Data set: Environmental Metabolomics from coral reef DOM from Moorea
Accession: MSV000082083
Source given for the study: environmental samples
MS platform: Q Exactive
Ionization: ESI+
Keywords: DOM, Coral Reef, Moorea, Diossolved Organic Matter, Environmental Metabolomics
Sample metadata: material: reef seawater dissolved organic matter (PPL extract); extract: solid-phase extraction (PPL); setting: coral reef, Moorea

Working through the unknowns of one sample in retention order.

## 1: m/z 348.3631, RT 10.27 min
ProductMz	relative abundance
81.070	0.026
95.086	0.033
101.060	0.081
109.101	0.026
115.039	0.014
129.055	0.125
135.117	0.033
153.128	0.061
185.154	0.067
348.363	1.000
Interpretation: Low-mass fragments fit 135.117 C10H15+, 129.055 C6H9O3+, 115.039 C5H7O3+, 109.101 C8H13+, 101.060 C5H9O2+, 95.086 C7H11+, 81.070 C6H9+.

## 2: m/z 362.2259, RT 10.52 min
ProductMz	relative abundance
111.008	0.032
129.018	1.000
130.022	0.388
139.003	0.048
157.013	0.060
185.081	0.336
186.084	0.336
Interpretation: [M+H]+ of C18H32O7, probably Tributyl citrate, CCCCOC(=O)CC(O)(CC(=O)OCCCC)C(=O)OCCCC. Class: Carboxylic acids and derivatives. The selected precursor is its M+1 isotope peak.

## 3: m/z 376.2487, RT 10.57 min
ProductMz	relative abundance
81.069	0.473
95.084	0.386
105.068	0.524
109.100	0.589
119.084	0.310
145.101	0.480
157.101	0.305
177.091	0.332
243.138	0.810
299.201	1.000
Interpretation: Low-mass fragments fit 157.101 C12H13+, 145.101 C11H13+.

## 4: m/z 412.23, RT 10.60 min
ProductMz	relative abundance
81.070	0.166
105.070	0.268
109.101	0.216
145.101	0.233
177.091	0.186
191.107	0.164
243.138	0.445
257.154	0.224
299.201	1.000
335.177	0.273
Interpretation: Low-mass fragments fit 145.101 C11H13+, 109.101 C8H13+, 105.070 C8H9+, 81.070 C6H9+.

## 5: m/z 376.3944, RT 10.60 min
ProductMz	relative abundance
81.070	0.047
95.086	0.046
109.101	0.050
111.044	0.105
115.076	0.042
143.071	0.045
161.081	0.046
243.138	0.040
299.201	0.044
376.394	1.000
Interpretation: Low-mass fragments fit 161.081 C7H13O4+, 143.071 C7H11O3+, 115.076 C6H11O2+, 111.044 C6H7O2+, 109.101 C8H13+, 95.086 C7H11+, 81.070 C6H9+.

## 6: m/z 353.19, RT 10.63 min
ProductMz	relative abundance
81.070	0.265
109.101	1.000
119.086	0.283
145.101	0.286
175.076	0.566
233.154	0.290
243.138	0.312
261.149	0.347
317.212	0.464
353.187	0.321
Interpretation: Low-mass fragments fit 145.101 C11H13+, 119.086 C9H11+, 109.101 C8H13+, 81.070 C6H9+.

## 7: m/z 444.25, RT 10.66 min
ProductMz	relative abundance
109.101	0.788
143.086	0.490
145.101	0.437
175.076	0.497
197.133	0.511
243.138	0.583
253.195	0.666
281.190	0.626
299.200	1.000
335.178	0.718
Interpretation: Low-mass fragments fit 145.101 C11H13+, 143.086 C11H11+, 109.101 C8H13+.

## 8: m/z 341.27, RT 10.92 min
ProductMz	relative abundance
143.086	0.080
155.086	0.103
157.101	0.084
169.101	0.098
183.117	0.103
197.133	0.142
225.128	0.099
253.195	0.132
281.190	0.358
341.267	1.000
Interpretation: Not annotated.

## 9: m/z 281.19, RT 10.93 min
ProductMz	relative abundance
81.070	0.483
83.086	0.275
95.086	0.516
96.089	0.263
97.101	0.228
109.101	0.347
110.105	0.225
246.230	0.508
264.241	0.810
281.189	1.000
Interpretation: Low-mass fragments fit 109.101 C8H13+, 97.101 C7H13+, 95.086 C7H11+, 83.086 C6H11+, 81.070 C6H9+.

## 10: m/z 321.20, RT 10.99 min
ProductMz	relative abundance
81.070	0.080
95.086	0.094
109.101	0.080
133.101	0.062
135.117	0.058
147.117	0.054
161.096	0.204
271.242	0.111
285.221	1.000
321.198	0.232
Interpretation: Low-mass fragments fit 147.117 C11H15+, 135.117 C10H15+, 133.101 C10H13+, 109.101 C8H13+, 95.086 C7H11+, 81.070 C6H9+.

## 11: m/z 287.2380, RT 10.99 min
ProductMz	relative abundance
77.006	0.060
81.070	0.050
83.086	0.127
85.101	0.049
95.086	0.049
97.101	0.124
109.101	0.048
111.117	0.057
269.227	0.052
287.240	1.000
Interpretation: Low-mass fragments fit 111.117 C8H15+, 109.101 C8H13+, 97.101 C7H13+, 95.086 C7H11+, 85.101 C6H13+, 83.086 C6H11+, 81.070 C6H9+.

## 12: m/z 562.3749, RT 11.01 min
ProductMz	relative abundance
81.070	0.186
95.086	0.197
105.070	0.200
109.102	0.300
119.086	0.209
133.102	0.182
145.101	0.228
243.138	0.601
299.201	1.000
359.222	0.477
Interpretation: Low-mass fragments fit 145.101 C11H13+, 133.102 C10H13+, 119.086 C9H11+, 109.102 C8H13+, 105.070 C8H9+, 95.086 C7H11+, 81.070 C6H9+.

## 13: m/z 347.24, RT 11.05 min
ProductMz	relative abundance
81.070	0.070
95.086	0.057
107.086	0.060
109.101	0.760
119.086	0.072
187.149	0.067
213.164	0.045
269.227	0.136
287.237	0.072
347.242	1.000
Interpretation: Low-mass fragments fit 119.086 C9H11+, 109.101 C8H13+, 107.086 C8H11+, 95.086 C7H11+, 81.070 C6H9+.

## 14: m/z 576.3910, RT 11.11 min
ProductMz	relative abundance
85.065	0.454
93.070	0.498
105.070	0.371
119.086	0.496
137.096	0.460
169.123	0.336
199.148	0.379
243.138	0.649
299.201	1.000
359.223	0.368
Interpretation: Low-mass fragments fit 169.123 C10H17O2+, 137.096 C9H13O+, 119.086 C9H11+, 105.070 C8H9+, 93.070 C7H9+, 85.065 C5H9O+.

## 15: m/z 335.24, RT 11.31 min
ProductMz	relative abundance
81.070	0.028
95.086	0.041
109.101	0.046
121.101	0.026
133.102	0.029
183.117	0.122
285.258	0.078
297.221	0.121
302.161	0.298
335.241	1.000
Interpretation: Low-mass fragments fit 133.102 C10H13+, 121.101 C9H13+, 109.101 C8H13+, 95.086 C7H11+, 81.070 C6H9+.

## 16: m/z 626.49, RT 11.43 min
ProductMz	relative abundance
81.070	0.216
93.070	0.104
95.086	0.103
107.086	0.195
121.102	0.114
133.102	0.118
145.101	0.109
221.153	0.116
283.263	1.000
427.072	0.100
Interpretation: Low-mass fragments fit 145.101 C11H13+, 133.102 C10H13+, 121.102 C9H13+, 107.086 C8H11+, 95.086 C7H11+, 93.070 C7H9+, 81.070 C6H9+.

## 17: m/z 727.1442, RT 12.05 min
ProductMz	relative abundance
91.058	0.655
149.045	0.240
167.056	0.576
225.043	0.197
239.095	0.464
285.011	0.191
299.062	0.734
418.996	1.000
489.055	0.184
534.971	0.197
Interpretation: Reads as siloxane background ion.

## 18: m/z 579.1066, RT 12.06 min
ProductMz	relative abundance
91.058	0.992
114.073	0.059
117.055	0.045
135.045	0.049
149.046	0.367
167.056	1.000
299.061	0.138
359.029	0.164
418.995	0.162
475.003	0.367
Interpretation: Reads as siloxane background ion.

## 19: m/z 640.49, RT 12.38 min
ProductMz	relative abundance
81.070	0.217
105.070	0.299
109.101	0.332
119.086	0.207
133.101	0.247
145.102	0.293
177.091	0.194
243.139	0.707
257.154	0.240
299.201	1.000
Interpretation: Low-mass fragments fit 145.102 C11H13+, 133.101 C10H13+, 119.086 C9H11+, 109.101 C8H13+, 105.070 C8H9+, 81.070 C6H9+.

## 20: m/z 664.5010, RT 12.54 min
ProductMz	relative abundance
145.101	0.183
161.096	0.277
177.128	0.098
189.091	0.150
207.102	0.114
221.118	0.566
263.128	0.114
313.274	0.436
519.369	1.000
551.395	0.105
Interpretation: Low-mass fragments fit 145.101 C11H13+.

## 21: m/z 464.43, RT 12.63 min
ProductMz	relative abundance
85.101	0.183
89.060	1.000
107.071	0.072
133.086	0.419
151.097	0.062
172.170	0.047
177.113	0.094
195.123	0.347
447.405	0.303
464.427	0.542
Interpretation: Low-mass fragments fit 151.097 C6H15O4+, 133.086 C6H13O3+, 107.071 C4H11O3+, 89.060 C4H9O2+, 85.101 C6H13+. Commonly read as 133.086 (polyethylene glycol unit), 89.060 (polyethylene glycol unit), though other structures fit.

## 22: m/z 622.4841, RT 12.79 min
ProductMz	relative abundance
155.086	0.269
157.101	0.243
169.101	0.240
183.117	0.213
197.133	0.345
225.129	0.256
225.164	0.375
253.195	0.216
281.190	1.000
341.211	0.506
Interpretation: Low-mass fragments fit 157.101 C12H13+, 155.086 C12H11+.

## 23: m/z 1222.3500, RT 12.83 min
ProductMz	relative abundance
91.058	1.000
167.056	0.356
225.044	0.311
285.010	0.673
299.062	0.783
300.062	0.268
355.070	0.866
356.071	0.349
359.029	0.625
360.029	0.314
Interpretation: Reads as siloxane background ion.

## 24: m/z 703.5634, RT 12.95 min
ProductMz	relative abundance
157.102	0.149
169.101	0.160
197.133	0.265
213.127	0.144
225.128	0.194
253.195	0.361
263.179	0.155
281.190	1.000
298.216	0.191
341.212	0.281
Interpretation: Low-mass fragments fit 169.101 C13H13+, 157.102 C12H13+.

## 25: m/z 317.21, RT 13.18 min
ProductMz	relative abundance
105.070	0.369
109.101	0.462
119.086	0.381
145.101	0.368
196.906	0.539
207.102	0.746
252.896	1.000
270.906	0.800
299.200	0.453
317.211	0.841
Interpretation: Low-mass fragments fit 145.101 C11H13+, 119.086 C9H11+, 109.101 C8H13+, 105.070 C8H9+.

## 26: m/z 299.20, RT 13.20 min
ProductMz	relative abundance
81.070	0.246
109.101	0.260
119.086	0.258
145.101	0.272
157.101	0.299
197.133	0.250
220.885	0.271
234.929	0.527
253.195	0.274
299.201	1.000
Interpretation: Low-mass fragments fit 157.101 C12H13+, 145.101 C11H13+, 119.086 C9H11+, 109.101 C8H13+, 81.070 C6H9+.
